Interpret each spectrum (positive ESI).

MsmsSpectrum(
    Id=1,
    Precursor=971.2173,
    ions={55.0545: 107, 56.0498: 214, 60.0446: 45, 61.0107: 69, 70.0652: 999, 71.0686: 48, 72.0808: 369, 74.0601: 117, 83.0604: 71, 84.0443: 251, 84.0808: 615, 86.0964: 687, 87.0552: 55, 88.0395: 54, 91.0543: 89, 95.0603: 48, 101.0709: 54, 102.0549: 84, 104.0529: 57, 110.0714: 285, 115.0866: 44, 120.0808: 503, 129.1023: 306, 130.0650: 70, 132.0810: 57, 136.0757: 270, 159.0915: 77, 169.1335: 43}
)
Low-mass fragments fit 86.0964 C5H12N+, 84.0808 C5H10N+, 70.0652 C4H8N+. Formula: undetermined. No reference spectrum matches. Eluted at 303 s.

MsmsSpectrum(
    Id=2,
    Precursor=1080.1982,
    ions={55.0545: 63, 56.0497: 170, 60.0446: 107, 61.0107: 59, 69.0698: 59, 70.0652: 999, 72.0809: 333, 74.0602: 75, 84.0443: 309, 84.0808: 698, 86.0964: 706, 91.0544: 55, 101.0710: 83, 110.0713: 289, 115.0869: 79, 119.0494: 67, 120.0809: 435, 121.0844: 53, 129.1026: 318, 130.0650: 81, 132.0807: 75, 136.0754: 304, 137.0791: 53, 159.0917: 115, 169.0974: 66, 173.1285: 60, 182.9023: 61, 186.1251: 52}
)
Low-mass fragments fit 86.0964 C5H12N+, 84.0808 C5H10N+, 70.0652 C4H8N+. Formula: undetermined. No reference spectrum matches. Eluted at 303 s.

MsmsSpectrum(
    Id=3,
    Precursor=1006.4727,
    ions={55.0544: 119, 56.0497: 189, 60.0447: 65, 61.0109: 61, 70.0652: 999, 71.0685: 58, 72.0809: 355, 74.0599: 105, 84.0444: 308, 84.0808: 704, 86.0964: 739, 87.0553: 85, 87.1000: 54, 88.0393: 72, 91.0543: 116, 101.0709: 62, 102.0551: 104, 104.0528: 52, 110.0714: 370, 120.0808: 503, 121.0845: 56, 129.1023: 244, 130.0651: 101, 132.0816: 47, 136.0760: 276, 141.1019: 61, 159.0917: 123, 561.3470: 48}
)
Low-mass fragments fit 86.0964 C5H12N+, 84.0808 C5H10N+, 70.0652 C4H8N+. Formula: undetermined. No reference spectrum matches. Eluted at 303 s.

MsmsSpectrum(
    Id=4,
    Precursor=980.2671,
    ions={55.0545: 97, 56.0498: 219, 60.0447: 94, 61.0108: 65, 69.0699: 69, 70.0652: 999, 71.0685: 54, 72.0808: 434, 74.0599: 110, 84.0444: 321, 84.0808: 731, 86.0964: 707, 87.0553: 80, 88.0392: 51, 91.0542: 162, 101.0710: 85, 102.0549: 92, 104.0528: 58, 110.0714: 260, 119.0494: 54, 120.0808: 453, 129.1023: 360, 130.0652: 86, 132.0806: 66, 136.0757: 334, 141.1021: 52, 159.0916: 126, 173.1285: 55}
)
Low-mass fragments fit 86.0964 C5H12N+, 84.0808 C5H10N+, 70.0652 C4H8N+. Formula: undetermined. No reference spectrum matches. Eluted at 307 s.

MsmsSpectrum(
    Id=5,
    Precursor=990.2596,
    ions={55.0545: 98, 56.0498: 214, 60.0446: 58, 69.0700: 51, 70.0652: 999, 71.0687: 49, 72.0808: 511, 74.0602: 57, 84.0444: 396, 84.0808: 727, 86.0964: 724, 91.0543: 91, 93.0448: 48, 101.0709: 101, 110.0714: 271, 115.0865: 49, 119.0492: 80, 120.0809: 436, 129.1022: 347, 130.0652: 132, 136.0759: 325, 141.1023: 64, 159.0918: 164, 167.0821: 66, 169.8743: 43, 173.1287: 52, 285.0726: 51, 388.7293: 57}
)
Low-mass fragments fit 86.0964 C5H12N+, 84.0808 C5H10N+, 70.0652 C4H8N+. Formula: undetermined. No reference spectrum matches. Eluted at 308 s.

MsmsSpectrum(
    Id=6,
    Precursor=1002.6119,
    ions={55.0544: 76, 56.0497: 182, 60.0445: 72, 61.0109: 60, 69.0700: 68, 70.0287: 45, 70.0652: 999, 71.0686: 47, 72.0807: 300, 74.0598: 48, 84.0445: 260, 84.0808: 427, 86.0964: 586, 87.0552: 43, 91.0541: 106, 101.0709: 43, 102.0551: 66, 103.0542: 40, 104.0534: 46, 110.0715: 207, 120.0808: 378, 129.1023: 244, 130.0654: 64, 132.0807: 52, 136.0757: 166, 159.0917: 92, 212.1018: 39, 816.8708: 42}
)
Low-mass fragments fit 86.0964 C5H12N+, 84.0808 C5H10N+, 70.0652 C4H8N+. Formula: undetermined. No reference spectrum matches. Eluted at 309 s.

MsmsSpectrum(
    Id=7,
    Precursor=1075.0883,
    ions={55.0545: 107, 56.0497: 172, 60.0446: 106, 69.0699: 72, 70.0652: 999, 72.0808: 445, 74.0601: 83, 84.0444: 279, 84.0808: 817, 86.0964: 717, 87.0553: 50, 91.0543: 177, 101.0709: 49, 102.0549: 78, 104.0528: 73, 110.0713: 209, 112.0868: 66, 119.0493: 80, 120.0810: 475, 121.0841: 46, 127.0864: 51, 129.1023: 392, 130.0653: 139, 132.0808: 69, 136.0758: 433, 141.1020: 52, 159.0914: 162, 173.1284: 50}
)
Low-mass fragments fit 86.0964 C5H12N+, 84.0808 C5H10N+, 70.0652 C4H8N+. Formula: undetermined. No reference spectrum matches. Eluted at 309 s.

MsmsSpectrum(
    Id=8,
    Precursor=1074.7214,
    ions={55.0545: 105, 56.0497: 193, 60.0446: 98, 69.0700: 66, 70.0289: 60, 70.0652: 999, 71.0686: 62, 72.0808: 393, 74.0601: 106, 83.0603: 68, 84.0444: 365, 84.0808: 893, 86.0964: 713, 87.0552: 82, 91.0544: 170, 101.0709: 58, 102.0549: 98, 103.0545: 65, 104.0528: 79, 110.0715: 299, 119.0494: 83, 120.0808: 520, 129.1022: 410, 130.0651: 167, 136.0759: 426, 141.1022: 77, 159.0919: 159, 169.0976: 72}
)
Low-mass fragments fit 86.0964 C5H12N+, 84.0808 C5H10N+, 70.0652 C4H8N+. Formula: undetermined. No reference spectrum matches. Eluted at 310 s.

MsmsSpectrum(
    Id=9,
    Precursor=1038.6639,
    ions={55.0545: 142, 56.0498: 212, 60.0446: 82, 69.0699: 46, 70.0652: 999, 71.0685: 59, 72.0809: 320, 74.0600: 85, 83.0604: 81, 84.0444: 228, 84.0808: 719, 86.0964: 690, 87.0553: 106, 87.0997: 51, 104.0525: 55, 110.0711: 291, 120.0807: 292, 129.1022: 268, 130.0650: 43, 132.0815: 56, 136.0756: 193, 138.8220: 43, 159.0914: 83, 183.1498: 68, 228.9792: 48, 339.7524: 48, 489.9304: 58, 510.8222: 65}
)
Low-mass fragments fit 86.0964 C5H12N+, 84.0808 C5H10N+, 70.0652 C4H8N+. Formula: undetermined. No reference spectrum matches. Eluted at 311 s.

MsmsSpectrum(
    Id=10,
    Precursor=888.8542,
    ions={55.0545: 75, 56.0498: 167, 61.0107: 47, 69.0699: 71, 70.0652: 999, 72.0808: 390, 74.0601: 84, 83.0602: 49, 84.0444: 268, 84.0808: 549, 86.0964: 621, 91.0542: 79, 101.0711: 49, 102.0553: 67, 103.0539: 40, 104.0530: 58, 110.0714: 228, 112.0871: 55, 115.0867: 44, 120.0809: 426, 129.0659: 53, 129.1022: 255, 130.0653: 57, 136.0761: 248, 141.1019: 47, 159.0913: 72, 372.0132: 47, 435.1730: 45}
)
Low-mass fragments fit 86.0964 C5H12N+, 84.0808 C5H10N+, 70.0652 C4H8N+. Formula: undetermined. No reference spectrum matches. Eluted at 316 s.

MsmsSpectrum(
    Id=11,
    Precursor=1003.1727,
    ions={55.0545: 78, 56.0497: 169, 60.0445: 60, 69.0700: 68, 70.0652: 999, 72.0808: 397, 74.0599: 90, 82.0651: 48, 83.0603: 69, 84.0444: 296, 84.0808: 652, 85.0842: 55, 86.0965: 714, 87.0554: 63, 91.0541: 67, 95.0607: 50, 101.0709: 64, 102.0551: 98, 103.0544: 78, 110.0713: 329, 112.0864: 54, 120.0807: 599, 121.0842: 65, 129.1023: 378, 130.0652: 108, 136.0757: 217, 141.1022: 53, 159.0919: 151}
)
Low-mass fragments fit 86.0965 C5H12N+, 84.0808 C5H10N+, 70.0652 C4H8N+. Formula: undetermined. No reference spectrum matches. Eluted at 318 s.

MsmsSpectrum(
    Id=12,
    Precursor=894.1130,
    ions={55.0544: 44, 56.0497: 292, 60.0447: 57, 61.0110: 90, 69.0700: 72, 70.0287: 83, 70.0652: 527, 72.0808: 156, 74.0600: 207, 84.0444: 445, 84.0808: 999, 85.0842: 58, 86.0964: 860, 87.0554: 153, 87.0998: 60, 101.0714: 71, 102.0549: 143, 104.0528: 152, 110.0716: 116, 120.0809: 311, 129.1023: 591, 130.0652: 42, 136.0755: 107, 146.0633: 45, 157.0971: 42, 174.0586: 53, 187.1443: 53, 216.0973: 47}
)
Low-mass fragments fit 129.1023 C6H13N2O+, 86.0964 C5H12N+, 84.0808 C5H10N+. Formula: undetermined. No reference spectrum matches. Eluted at 320 s.

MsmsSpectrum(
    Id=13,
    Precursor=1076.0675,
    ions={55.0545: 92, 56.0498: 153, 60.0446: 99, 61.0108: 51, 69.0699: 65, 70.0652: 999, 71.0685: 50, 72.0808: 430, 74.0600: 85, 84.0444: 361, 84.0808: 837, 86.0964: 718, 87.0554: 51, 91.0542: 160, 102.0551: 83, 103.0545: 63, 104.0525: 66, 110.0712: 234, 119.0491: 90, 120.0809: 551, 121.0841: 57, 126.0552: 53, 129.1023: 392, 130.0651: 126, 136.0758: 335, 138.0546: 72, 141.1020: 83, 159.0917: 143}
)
Low-mass fragments fit 86.0964 C5H12N+, 84.0808 C5H10N+, 70.0652 C4H8N+. Formula: undetermined. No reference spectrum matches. Eluted at 320 s.

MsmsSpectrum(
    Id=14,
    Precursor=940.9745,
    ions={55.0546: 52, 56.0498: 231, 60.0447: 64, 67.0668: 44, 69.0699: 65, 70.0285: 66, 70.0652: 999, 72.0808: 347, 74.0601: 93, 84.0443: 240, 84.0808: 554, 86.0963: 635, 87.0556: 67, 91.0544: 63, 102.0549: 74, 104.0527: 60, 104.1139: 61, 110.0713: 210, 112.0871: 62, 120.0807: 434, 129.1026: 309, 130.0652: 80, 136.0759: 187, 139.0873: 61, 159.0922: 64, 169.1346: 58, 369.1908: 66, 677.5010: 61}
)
Low-mass fragments fit 86.0963 C5H12N+, 84.0808 C5H10N+, 70.0652 C4H8N+. Formula: undetermined. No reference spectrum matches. Eluted at 320 s.

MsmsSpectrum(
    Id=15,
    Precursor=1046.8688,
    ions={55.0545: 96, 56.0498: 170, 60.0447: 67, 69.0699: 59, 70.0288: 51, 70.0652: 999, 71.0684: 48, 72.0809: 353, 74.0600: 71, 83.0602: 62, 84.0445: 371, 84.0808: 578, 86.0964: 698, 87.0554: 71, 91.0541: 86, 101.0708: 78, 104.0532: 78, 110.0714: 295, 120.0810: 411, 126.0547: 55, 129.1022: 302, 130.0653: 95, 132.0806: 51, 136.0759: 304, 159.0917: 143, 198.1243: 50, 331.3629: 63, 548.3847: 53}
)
Low-mass fragments fit 86.0964 C5H12N+, 84.0808 C5H10N+, 70.0652 C4H8N+. Formula: undetermined. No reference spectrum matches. Eluted at 323 s.

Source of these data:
Organism or sample type: Mus musculus
MS platform: Q Exactive
Run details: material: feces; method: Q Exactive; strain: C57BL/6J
Title: Hyperglycemic Gut Antibiotic Resilience
